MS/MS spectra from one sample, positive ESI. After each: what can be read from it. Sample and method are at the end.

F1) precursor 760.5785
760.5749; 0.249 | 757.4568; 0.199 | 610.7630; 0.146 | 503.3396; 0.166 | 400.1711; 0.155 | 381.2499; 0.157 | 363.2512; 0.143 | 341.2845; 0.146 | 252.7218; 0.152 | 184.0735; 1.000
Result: Ion formula probably C42H83NO8P+. A better scan would help confirm this. Elutes at 7.9 min.

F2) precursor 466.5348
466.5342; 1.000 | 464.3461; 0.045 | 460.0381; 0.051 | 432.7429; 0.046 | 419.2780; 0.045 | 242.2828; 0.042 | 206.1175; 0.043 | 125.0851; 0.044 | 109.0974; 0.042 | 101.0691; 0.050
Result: Ion formula probably C32H68N+. Elutes at 10.6 min.

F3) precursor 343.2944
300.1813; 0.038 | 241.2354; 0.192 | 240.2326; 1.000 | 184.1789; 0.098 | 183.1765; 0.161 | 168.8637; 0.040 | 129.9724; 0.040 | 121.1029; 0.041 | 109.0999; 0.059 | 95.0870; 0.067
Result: The ion is C19H39N2O3+. Class: Carboxylic acids and derivatives. A better scan would help confirm this. (p = 0.98). Elutes at 5.5 min.
Fragment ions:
  109.0999 C8H13+
  240.2326 C15H30NO+ (loss of C4H9NO2)

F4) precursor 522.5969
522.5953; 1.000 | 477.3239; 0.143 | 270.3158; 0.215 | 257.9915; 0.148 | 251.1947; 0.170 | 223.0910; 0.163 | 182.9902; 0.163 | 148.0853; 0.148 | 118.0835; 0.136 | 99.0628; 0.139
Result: Ion formula probably C36H76N+. Much of the strong signal is not assigned to this ion. Elutes at 8.4 min.

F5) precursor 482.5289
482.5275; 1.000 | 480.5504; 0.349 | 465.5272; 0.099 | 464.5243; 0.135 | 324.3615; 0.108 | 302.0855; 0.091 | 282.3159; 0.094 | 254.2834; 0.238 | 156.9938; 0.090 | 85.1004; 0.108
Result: The ion is C32H68NO+. A better scan would help confirm this. Elutes at 12.1 min.

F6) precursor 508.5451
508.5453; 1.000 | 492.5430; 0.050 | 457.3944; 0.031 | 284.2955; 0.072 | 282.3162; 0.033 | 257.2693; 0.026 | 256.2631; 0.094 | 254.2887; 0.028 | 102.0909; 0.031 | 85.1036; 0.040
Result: Ion formula probably C34H70NO+. Elutes at 10.0 min.

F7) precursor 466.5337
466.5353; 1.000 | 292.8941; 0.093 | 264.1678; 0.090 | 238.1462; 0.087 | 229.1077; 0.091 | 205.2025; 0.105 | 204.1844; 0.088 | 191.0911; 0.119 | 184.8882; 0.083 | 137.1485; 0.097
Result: Ion formula probably C32H68N+. A better scan would help confirm this. Elutes at 9.5 min.

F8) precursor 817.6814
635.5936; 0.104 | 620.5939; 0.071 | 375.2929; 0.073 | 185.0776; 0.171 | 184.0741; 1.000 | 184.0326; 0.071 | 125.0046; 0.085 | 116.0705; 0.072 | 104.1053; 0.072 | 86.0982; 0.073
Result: Probably PC O-38:2, C46H90NO7P, as [M+NH4]+. (p = 0.81). Elutes at 9.2 min.
Fragment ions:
  116.0705 C5H10NO2+
  620.5939 C40H78NO3+ (loss of C6H16NO4P)
  635.5936 C41H79O4+ (loss of C5H15N2O3P)

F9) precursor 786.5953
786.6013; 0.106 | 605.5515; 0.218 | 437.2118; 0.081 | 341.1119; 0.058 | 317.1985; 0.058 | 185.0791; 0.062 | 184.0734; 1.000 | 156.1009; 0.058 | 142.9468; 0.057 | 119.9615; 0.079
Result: Ion formula probably C44H85NO8P+. (p = 0.52). Elutes at 8.9 min.
Fragment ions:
  156.1009 C8H14NO2+
  184.0734 C5H15NO4P+
  341.1119 C16H22O6P+
  605.5515 C39H73O4+ (loss of C5H12NO4P)
  786.6013 precursor

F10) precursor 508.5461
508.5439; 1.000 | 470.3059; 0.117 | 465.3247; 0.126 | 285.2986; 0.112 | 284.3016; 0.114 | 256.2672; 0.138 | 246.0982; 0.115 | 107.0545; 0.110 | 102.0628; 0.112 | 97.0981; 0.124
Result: Ion formula probably C34H70NO+. A better scan would help confirm this. Much of the strong signal is not assigned to this ion. Elutes at 9.0 min.

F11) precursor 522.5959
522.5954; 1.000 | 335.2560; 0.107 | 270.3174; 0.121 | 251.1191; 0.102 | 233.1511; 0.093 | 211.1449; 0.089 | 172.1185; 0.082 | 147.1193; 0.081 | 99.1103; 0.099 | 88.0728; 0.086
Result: Ion formula probably C36H76N+. Elutes at 9.0 min.

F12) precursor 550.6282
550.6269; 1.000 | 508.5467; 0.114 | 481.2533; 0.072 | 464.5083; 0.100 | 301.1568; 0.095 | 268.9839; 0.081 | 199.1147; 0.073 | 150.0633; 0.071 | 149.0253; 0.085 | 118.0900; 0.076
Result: Ion formula probably C38H80N+. Elutes at 10.6 min.

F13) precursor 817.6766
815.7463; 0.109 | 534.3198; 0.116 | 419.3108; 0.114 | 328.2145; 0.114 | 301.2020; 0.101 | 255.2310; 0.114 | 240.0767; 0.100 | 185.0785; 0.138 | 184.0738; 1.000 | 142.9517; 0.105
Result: Probably PC O-38:2, C46H90NO7P, as [M+NH4]+. A better scan would help confirm this. (p = 0.70). Elutes at 8.5 min.
Fragment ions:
  142.9517 C4O4P+
  184.0738 C5H15NO4P+
  240.0767 C11H15NO3P+
  255.2310 C16H31O2+

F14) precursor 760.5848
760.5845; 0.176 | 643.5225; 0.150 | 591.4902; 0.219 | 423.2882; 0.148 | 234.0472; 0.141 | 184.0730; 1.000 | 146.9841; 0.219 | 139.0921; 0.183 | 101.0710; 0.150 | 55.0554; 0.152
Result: Ion C42H83NO8P+, likely [M+H]+ of C42H82NO8P; structure open. (p = 0.81). Elutes at 11.8 min.
Fragment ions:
  146.9841 C4H4O4P+
  184.0730 C5H15NO4P+
  423.2882 C21H44O6P+
  643.5225 C41H72O3P+ (loss of CH11NO5)
  760.5845 precursor

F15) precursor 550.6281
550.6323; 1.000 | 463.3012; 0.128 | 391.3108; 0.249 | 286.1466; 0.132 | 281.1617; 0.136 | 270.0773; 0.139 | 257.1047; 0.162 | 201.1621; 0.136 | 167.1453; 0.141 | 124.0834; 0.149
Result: Ion formula probably C38H80N+. Much of the strong signal is not assigned to this ion. Elutes at 9.5 min.

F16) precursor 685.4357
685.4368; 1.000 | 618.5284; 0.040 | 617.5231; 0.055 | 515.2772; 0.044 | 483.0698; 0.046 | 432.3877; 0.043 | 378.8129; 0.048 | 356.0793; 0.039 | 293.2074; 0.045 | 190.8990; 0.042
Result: Ion formula probably C42H63NaO4P+. Another ion of the same compound would help confirm this. Elutes at 11.9 min.

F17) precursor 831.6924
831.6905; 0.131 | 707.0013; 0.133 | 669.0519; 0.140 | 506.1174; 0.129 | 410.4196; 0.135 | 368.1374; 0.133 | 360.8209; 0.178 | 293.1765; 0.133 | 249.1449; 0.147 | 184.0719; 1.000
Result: Ion formula probably C47H96N2O7P+. A better scan would help confirm this. Elutes at 6.9 min.

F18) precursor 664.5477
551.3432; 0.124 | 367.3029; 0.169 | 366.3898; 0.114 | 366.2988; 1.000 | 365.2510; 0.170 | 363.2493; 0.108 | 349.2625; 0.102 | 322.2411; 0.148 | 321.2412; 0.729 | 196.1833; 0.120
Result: Ion formula probably C40H74NO6+. A better scan would help confirm this. (p = 0.81). Elutes at 7.8 min.
Fragment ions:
  321.2412 C20H33O3+
  349.2625 C21H35NO3+•
  366.2988 C22H40NO3+

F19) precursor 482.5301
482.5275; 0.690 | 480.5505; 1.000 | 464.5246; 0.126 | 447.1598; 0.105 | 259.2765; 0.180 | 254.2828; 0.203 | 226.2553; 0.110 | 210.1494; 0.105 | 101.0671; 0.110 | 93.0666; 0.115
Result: Ion formula probably C32H68NO+. A better scan would help confirm this. Much of the strong signal is not assigned to this ion. Elutes at 9.7 min.

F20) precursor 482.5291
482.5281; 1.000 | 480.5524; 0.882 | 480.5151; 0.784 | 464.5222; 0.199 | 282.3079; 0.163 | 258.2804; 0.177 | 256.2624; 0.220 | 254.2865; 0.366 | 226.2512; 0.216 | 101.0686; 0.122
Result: Ion formula probably C32H68NO+. A better scan would help confirm this. Elutes at 10.2 min.

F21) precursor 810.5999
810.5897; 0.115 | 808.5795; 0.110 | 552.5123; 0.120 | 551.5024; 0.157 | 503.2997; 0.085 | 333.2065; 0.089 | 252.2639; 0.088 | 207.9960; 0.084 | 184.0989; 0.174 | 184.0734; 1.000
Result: Probably PC 38:4, C46H84NO8P, as [M+H]+. (p = 0.74). Elutes at 9.6 min.
Fragment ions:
  184.0734 C5H15NO4P+
  333.2065 C20H29O4+
  551.5024 C35H67O4+
  552.5123 C38H66NO+
  810.5897 precursor

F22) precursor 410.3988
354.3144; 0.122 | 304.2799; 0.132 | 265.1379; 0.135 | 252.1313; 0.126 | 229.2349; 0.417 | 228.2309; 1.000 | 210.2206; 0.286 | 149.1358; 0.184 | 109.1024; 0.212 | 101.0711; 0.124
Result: Ion formula probably C26H52NO2+. Elutes at 10.7 min.

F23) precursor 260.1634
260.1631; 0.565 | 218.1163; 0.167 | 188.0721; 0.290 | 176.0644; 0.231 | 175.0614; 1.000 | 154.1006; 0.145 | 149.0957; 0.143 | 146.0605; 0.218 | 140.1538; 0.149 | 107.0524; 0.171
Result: Ion C16H22NO2+, likely [M+H]+ of C16H21NO2; structure open. Elutes at 9.6 min.

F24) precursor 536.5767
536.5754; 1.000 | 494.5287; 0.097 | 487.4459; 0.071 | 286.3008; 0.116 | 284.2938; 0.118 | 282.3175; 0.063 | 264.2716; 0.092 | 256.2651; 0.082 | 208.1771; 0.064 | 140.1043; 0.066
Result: Ion formula probably C36H74NO+. Elutes at 10.9 min.

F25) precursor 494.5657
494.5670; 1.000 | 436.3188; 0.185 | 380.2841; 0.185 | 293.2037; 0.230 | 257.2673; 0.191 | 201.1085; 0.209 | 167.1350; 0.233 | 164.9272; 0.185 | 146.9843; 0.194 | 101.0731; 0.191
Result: Ion formula probably C34H72N+. Much of the strong signal is not assigned to this ion. Elutes at 8.0 min.

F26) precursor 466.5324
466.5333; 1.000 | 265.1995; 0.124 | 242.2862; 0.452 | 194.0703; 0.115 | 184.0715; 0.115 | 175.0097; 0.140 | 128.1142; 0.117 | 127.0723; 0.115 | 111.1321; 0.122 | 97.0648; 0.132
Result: Ion formula probably C32H68N+. A better scan would help confirm this. Much of the strong signal is not assigned to this ion. Elutes at 8.8 min.

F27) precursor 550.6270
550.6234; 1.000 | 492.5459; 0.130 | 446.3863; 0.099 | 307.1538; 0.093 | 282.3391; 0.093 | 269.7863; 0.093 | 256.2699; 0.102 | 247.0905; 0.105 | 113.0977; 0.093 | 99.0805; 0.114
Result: Ion formula probably C38H80N+. Elutes at 11.1 min.

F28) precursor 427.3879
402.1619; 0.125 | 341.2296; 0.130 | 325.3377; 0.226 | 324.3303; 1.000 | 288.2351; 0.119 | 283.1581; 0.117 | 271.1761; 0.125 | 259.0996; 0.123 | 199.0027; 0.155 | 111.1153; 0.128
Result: Ion formula probably C25H51N2O3+. A better scan would help confirm this. Much of the strong signal is not assigned to this ion. Elutes at 7.3 min.

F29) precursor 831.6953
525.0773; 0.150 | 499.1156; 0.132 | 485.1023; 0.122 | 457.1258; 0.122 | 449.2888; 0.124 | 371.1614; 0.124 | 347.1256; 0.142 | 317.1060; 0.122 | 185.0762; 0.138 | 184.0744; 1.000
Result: Probably SM 42:1;O3, C47H95N2O7P, as [M+H]+. Elutes at 7.4 min.

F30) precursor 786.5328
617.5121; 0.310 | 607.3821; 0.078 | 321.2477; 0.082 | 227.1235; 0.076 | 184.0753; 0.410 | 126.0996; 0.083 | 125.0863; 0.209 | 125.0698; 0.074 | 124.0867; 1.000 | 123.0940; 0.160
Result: Ion formula probably C42H77NO10P+. A better scan would help confirm this. Much of the strong signal is not assigned to this ion. Elutes at 11.9 min.

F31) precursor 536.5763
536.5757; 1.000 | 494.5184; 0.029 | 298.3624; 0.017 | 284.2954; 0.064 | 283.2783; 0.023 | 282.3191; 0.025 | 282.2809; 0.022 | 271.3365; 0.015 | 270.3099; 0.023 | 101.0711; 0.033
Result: Ion formula probably C36H74NO+. Elutes at 11.9 min.

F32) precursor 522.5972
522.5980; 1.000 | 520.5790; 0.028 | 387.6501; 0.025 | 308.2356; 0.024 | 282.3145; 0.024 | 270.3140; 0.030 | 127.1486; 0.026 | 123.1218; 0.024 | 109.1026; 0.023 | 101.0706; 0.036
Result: Ion formula probably C36H76N+. Elutes at 11.6 min.

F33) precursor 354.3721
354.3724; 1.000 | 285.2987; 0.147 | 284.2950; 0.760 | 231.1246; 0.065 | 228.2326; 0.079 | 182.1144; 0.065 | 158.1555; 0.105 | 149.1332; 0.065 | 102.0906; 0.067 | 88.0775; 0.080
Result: Ion C23H48NO+, likely [M+H]+ of C23H47NO; structure open. (p = 0.80). Elutes at 10.5 min.
Candidates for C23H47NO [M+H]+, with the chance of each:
  amylamine-C18:0, CCCCCCCCCCCCCCCCCC(=O)NCCCCC 13%
  N-(3-methylbutyl)octadecanamide, CCCCCCCCCCCCCCCCCC(=O)NCCC(C)C 9%
  other 78%
Fragment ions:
  102.0906 C5H12NO+
  149.1332 C11H17+
  228.2326 C14H30NO+ (loss of C9H18)
  284.2950 C18H38NO+ (loss of C5H10)
  354.3724 precursor

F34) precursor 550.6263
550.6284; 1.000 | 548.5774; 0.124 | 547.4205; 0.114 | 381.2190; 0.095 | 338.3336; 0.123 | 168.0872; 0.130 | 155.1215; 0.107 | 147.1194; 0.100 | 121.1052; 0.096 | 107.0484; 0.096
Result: Ion formula probably C38H80N+. A better scan would help confirm this. Elutes at 11.6 min.

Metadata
Instrument: maXis
Study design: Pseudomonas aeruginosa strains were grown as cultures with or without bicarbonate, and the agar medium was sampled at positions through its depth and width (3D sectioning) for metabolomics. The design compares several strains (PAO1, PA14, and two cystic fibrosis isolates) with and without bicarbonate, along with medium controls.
Run type: blank
Data set: Bicarbonate and Pseudomonas 3D
Keywords: 3D Microbial culture
